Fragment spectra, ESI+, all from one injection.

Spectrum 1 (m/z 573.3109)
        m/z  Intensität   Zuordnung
    105.033          56    C7H5O+
    173.136          20
    253.195          21   C19H25+
    267.171          33
    271.205          45  C19H27O+
    281.189          76  C20H25O+
    293.149          18 C15H21N2O4+
    295.164          40 C15H23N2O4+
    299.195         100 C15H27N2O4+
    300.204          27
    313.178          33
    453.227          18
    537.288          58
    538.289          19
Tentative composition C31H45N2O8+. Another ion of the same compound would help confirm this. Elutes at 8.4 min.

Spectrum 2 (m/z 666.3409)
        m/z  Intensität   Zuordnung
    175.110         100  C12H15O+
    176.115          15
    245.152          52 C16H21O2+
    246.155          11
    265.157          11  C19H21O+
    283.166           8 C19H23O2+
    293.153          30 C20H21O2+
    311.161          21 C20H23O3+
    381.204          19 C24H29O4+
    399.214          12 C24H31O5+
    441.226          11 C26H33O6+
    469.256          24 C28H37O6+
    529.276          30 C30H41O8+
    530.283           9
Tentative composition C34H52NO12+. Elutes at 8.3 min.

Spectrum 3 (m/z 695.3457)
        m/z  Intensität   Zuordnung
     83.048          52    C5H7O+
    105.034          64    C7H5O+
    141.090          25  C8H13O2+
    197.101          18  C7H17O6+
    211.108          19 C10H15N2O3+
    225.126          25  C16H17O+
    267.174          42  C19H23O+
    295.169          77 C20H23O2+
    313.177          21
    537.245         100
    537.287          20 C32H41O7+
    577.278          89
    578.282          19
    695.339          30
Tentative composition C38H51N2O10+. Another ion of the same compound would help confirm this. Elutes at 9.9 min.

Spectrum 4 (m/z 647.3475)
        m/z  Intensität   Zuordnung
    173.099          22
    235.148          20   C18H19+
    251.138          26 C13H19N2O3+
    263.141          26
    265.161          63  C19H21O+
    265.191          22 C15H25N2O2+
    275.139          15
    281.148          14 C14H21N2O4+
    293.149         100 C15H21N2O4+
    294.154          22
    311.168          17 C13H27O8+
    353.165          25 C24H21N2O+
    381.202          48
    585.244          22
Tentative composition C34H51N2O10+. Another ion of the same compound would help confirm this. Elutes at 8.6 min.

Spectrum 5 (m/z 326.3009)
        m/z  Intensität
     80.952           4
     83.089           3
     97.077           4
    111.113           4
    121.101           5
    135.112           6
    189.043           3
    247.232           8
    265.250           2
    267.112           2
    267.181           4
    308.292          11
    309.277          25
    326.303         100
Mass differences fit H2O to 308.292. Fragments with one fitting formula: 97.077 C5H9N2+. Elutes at 9.6 min.

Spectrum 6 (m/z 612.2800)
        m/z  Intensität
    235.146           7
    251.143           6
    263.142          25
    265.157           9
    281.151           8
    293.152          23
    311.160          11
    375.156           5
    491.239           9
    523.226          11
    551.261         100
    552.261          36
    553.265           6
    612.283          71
Likely formula C32H44O10 ([M+Na]+, ion C32H44NaO10+). What was isolated is the M+1 isotope of that ion. Elutes at 8.7 min.

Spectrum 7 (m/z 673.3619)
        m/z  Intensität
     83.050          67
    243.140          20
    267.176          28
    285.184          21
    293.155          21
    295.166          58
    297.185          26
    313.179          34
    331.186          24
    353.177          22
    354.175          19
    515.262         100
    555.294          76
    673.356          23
Ranked ion formulas (unconfirmed): C41H50N2NaO5+ (100% of fragment height); C37H53O11+ (96% of fragment height). Elutes at 9.8 min.

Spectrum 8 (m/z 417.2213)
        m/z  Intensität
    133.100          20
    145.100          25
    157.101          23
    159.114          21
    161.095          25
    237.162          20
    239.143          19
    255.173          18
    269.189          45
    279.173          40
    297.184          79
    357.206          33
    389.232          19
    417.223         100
No annotation. Elutes at 9.0 min.

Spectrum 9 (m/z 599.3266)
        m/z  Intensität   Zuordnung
    105.035          42    C7H5O+
    163.109          21 C6H15N2O3+
    175.154          19
    226.171          21
    253.198          35
    271.199          41 C14H27N2O3+
    281.190          73  C20H25O+
    299.194         100 C15H27N2O4+
    300.202          19
    313.210          17 C16H29N2O4+
    331.187          22
    359.231          22 C21H31N2O3+
    523.260          40
    599.319          17
Tentative composition C33H47N2O8+. Another ion of the same compound would help confirm this. Elutes at 8.7 min.

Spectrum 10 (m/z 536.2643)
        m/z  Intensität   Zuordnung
    237.126           5  C17H17O+
    267.172          11  C19H23O+
    277.156          12  C20H21O+
    295.168          72 C20H23O2+
    296.170          24
    297.174           4
    313.176          17 C20H25O3+
    335.161          12 C22H23O3+
    337.177          13 C22H25O3+
    355.189          11 C22H27O4+
    356.189           6 C21H26NO4+
    435.212         100 C27H31O5+
    436.214          28
    536.270          29
Tentative composition C31H38NO7+. Elutes at 9.3 min.

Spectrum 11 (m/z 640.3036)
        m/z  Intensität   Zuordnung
    131.049          96    C9H7O+
    132.051          14
    161.096          25  C11H13O+
    267.173          41  C19H23O+
    285.182          15 C19H25O2+
    295.168          36 C20H23O2+
    313.177          37 C20H25O3+
    314.181          12
    373.196          25 C22H29O5+
    415.211          14 C24H31O6+
    475.233         100 C26H35O8+
    476.235          26
    563.263          47 C33H39O8+ (C2H7NO2 lost)
    564.261          15 C32H38NO8+ (C3H8O2 lost)
Likely formula C35H42O10 ([M+NH4]+, ion C35H46NO10+). A better scan would help confirm this. Elutes at 8.9 min.

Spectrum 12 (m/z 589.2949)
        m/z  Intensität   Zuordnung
    173.095          15  C12H13O+
    221.131          11   C17H17+
    223.146          14   C17H19+
    235.147          19   C18H19+
    251.141          32  C18H19O+
    263.141          44  C19H19O+
    265.156          38  C19H21O+
    283.169          12 C19H23O2+
    293.152         100 C20H21O2+
    294.154          20
    311.161          34 C20H23O3+
    353.172          20 C22H25O4+
    381.204          19 C24H29O4+
    441.225          13 C26H33O6+
Likely formula C32H44O10 ([M+H]+, ion C32H45O10+). Elutes at 8.5 min.

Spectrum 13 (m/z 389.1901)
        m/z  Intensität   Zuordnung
    120.044          14
    149.023          23   C8H5O3+
    167.032           9   C8H7O4+
    225.124          10
    255.074          19
    265.158          10  C19H21O+
    267.134          25 C18H19O2+
    283.170           9 C19H23O2+
    293.151          39 C20H21O2+ (C2H8O4 lost)
    311.161         100 C20H23O3+ (C2H6O3 lost)
    312.163          28
    329.174          80 C20H25O4+ (C2H4O2 lost)
    330.175          16
    353.170          14 C22H25O4+ (2 H2O lost)
Tentative composition C22H29O6+. Elutes at 9.8 min.

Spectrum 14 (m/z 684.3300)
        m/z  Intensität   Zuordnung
    124.039          81  C6H6NO2+
    251.178          26   C19H23+
    261.163           9   C20H21+
    269.189          17  C19H25O+
    279.174         100  C20H23O+
    280.176          21
    297.184          54 C20H25O2+
    353.208          12 C23H29O3+
    402.204          15 C26H28NO3+
    413.231          25 C25H33O5+
    420.213          19
    536.262          21 C31H38NO7+
    537.258          10 C35H37O5+
    684.338          45 C37H50NO11+ (precursor)
Likely formula C37H49NO11 ([M+H]+, ion C37H50NO11+). Elutes at 8.6 min.

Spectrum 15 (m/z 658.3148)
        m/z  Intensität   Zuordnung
     88.076          23
    105.035          10
    134.059          26
    251.178          32   C19H23+
    269.189          19  C19H25O+
    279.173         100  C20H23O+
    280.177          28
    297.184          60 C20H25O2+
    315.192          10 C20H27O3+
    339.196          36 C22H27O3+
    357.202          11 C22H29O4+
    399.216          41 C24H31O5+
    400.217          11
    521.250          13 C31H37O7+
Tentative composition C35H48NO11+. A better scan would help confirm this. Elutes at 8.8 min.

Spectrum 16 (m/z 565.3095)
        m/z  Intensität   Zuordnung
     97.064           8    C6H9O+
    183.117           7   C14H15+
    189.090           5 C12H13O2+
    249.164           5   C19H21+
    267.174          13  C19H23O+
    277.156          14  C20H21O+
    285.185           4 C19H25O2+
    295.168         100 C20H23O2+
    296.169          20
    311.168           4
    313.179          46 C20H25O3+
    314.179          11
    337.175           4 C22H25O3+
    373.202          11 C22H29O5+
Tentative composition C34H45O7+. A better scan would help confirm this. Elutes at 8.2 min.

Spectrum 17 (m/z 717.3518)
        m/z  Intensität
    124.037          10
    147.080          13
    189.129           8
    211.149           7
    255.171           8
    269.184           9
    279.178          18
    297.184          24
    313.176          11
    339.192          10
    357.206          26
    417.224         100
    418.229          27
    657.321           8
No confident match or formula. Elutes at 9.0 min.

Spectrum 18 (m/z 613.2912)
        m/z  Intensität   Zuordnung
    133.100          11
    195.113          12
    237.164          15   C18H21+
    253.163          21 C11H25O6+
    265.157          16
    267.174          26
    295.168          62
    296.177          11
    311.163          16
    313.177          22
    377.168          13 C22H26NaO4+
    503.260          15
    525.246          27
    613.299         100 C32H46NaO10+ (precursor)
Likely formula C32H46O10 ([M+Na]+, ion C32H46NaO10+). Another ion of the same compound would help confirm this. Elutes at 9.1 min.

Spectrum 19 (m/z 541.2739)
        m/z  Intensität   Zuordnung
    105.034          24    C7H5O+
    107.050          14    C7H7O+
    175.146          12   C13H19+
    225.161          11   C17H21+
    253.194          21   C19H25+
    271.204          34  C19H27O+
    281.188          40  C20H25O+
    299.199         100 C20H27O2+
    300.201          14
    313.172          11
    317.210          24 C20H29O3+
    393.241          23 C26H33O3+
    421.235          16 C27H33O4+
    481.255          12 C29H37O6+ (C2H4O2 lost)
Likely formula C31H40O8 ([M+H]+, ion C31H41O8+). Elutes at 8.7 min.

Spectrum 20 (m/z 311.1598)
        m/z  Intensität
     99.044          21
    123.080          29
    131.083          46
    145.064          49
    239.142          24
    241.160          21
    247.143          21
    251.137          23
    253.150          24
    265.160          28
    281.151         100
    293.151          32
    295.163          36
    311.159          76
Mass differences fit H2O to 293.151, C2H4O2 to 251.137, CH2O2 + H2O to 247.143. Elutes at 8.7 min.

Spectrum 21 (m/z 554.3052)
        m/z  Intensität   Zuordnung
    107.048           7    C7H7O+
    147.079           6  C10H11O+
    177.126          16  C12H17O+
    225.127           3
    253.121           9 C17H17O2+
    267.137           6 C18H19O2+
    267.174           8  C19H23O+
    277.155           4
    295.167          16 C20H23O2+
    296.166           3
    313.178         100 C20H25O3+
    314.182          19
    315.185           4
    537.279           4 C32H41O7+ (NH3 lost)
Tentative composition C32H44NO7+. Elutes at 10.2 min.

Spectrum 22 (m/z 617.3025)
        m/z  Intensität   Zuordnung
    107.049          14    C7H7O+
    149.095          11
    151.109          10 C8H16NaO+
    265.157          21
    275.141          15
    283.167          17
    293.151          43
    294.155          14
    311.162         100
    312.164          20
    329.171          13
    351.155          11
    517.253          30
    617.305          35 C35H46NaO8+ (precursor)
Likely formula C35H46O8 ([M+Na]+, ion C35H46NaO8+). Another ion of the same compound would help confirm this. Elutes at 10.1 min.

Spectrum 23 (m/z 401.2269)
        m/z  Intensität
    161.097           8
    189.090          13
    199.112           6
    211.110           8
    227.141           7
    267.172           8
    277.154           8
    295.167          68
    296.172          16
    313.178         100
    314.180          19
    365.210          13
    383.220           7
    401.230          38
Ranked ion formulas (unconfirmed): C19H33N2O7+ (97% of fragment height). Elutes at 9.8 min.

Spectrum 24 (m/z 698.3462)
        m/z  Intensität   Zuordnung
    124.039          68  C6H6NO2+
    251.177          24   C19H23+
    269.186          13
    279.171         100  C20H23O+
    280.174          13
    297.182          58 C20H25O2+
    339.195          12 C22H27O3+
    367.223          13 C24H31O3+
    402.203          22 C26H28NO3+
    420.217          22 C26H30NO4+
    427.245          42 C26H35O5+
    550.277          27 C32H40NO7+
    610.298          13 C34H44NO9+ (C4H8O2 lost)
    698.350          73 C38H52NO11+ (precursor)
Likely formula C38H51NO11 ([M+H]+, ion C38H52NO11+). Elutes at 9.5 min.

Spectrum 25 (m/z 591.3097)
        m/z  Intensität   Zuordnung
    133.100          26   C10H13+
    195.115          23   C15H15+
    237.163          29   C18H21+
    253.157          31  C18H21O+
    265.158          26  C19H21O+
    267.173          54  C19H23O+
    277.157          18  C20H21O+
    285.184          15 C19H25O2+
    295.168         100 C20H23O2+
    296.171          21
    313.178          20 C20H25O3+
    355.188          23 C22H27O4+
    383.219          13 C24H31O4+
    443.241          18 C26H35O6+
Likely formula C32H46O10 ([M+H]+, ion C32H47O10+). Elutes at 9.1 min.

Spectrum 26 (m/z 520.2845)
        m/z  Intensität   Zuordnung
    237.127           7  C17H17O+
    239.106           4 C16H15O2+
    267.175          15  C19H23O+
    268.176           4
    277.156          17  C20H21O+
    278.156           6
    295.168         100 C20H23O2+
    296.171          22
    313.179          22 C20H25O3+
    314.184           4
    337.178          17
    355.189          16 C22H27O4+
    356.195           4
    520.283           6
Likely formula C28H38O8 ([M+NH4]+, ion C28H42NO8+). Class: Prenol lipids. Elutes at 8.2 min.

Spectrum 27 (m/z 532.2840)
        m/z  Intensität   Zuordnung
     83.049           6    C5H7O+
    225.126           6  C16H17O+
    249.160           6
    253.120           6 C17H17O2+
    267.174          29  C19H23O+
    277.157          25  C20H21O+
    278.160           5
    295.167         100 C20H23O2+
    296.171          22
    313.177          27 C20H25O3+
    314.178           6
    337.178          19 C22H25O3+
    355.188          22 C22H27O4+
    395.222           6 C25H31O4+
Likely formula C29H38O8 ([M+NH4]+, ion C29H42NO8+). Class: Prenol lipids. A better scan would help confirm this. Elutes at 8.4 min.

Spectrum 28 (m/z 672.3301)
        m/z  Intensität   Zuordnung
    105.033          19    C7H5O+
    251.179          27   C19H23+
    269.188          16  C19H25O+
    279.172         100  C20H23O+
    280.176          20
    297.183          61 C20H25O2+
    298.185          13
    339.193          16 C22H27O3+
    353.210          17 C23H29O3+
    371.219          14 C23H31O4+
    413.230          44 C25H33O5+
    414.237          13
    473.251           9 C27H37O7+
    535.266          18 C32H39O7+
Likely formula C36H46O11 ([M+NH4]+, ion C36H50NO11+). A better scan would help confirm this. Elutes at 9.7 min.

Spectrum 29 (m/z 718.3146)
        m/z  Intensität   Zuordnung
    124.039          60  C6H6NO2+
    251.176          24
    269.189          16  C19H25O+
    279.173         100  C20H23O+
    280.176          19
    297.185          46 C20H25O2+
    298.186          10
    339.191          10 C22H27O3+
    353.206          10
    402.204          18 C26H28NO3+
    413.231          24 C25H33O5+
    420.211          13
    536.263          26
    718.324          40 C40H48NO11+ (precursor)
Likely formula C40H47NO11 ([M+H]+, ion C40H48NO11+). A better scan would help confirm this. Elutes at 8.9 min.

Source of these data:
MS platform: Maxis II q-TOF
Preparation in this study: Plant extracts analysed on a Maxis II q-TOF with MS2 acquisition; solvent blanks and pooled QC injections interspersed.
Run type: pooled QC
Project: Various plant parts
Tags: Euphorbia, LC-MS
Repository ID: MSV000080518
